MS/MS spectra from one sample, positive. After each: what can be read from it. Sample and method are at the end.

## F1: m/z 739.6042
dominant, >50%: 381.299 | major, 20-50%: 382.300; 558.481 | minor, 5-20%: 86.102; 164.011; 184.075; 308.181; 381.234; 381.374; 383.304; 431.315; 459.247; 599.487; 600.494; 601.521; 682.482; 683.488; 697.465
Ion formula C42H84NaO8+; adduct and structure open. A better scan would help confirm this. RT = 9.2 min.
Fragment ions: 381.374 C25H49O2+; 601.521 C39H69O4+

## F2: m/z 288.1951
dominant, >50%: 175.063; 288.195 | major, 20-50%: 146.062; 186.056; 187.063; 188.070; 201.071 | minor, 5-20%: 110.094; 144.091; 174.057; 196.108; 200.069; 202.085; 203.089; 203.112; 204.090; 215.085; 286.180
Ion formula C18H26NO2+; adduct and structure open. RT = 8.7 min

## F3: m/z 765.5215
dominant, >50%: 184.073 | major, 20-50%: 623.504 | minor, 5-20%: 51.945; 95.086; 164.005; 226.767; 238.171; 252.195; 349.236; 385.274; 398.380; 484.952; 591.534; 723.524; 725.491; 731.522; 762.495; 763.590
Tentative composition C43H75NO8P+. The selected precursor is its M+1 isotope peak. RT = 9.1 min

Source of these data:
Source given for the study: Homo sapiens
Mass spectrometer: maXis
Preparation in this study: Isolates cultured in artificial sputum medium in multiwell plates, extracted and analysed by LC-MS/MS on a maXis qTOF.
Material: culture
Medium: artificial sputum medium
Dataset: CF Strains ASM Media
